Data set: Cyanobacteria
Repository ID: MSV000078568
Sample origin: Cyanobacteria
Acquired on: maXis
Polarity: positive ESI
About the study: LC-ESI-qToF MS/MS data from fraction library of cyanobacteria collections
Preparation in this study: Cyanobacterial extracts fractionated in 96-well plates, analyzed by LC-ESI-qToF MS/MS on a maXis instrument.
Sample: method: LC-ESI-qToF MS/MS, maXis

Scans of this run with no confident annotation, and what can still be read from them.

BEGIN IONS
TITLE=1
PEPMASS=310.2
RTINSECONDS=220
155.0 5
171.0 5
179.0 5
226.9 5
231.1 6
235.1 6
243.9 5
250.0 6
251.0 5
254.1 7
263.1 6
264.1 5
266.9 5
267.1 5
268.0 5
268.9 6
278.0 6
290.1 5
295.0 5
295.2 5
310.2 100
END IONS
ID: Tentative composition C16H33NNaO3+. Another ion of the same compound would help confirm this.

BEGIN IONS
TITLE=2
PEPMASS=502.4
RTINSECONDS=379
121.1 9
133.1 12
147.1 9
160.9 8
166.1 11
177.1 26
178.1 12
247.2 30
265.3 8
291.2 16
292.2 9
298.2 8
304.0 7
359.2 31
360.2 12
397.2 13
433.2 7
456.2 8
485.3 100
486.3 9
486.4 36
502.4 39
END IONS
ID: Peaks explained: 485.3 C27H49O7+, 359.2 C18H31O7+, 298.2 C12H28NO7+, 247.2 C17H27O+. Tentative composition C27H52NO7+. Confidence 0.57.
Chance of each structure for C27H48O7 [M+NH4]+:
- CCCCCCCCCc1ccc(OCCOCCOCCOCCOCCOCCO)cc1 (0.19)
- not listed (0.81)

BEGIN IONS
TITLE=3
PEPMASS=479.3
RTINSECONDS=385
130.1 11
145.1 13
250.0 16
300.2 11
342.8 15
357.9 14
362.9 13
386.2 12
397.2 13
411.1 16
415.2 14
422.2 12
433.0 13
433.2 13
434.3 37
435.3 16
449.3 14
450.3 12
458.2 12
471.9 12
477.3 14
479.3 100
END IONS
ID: Tentative composition C25H44KO6+. Another ion of the same compound would help confirm this.

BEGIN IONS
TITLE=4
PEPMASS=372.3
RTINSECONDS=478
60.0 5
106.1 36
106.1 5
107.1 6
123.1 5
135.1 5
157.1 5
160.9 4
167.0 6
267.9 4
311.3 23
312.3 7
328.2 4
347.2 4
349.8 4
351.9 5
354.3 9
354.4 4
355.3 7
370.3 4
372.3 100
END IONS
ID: Fragments: 354.3 C22H44NO2+, 311.3 C20H39O2+, 123.1 C9H15+, 106.1 C4H12NO2+. [M+H]+ of C22H45NO3; a weak lead is N,N-bis(2-hydroxyethyl)octadecanamide, CCCCCCCCCCCCCCCCCC(=O)N(CCO)CCO or something close to it. Confidence 0.56.
Chance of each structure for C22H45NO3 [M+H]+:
- N,N-bis(2-hydroxyethyl)octadecanamide, CCCCCCCCCCCCCCCCCC(=O)N(CCO)CCO (0.56)
- not listed (0.44)
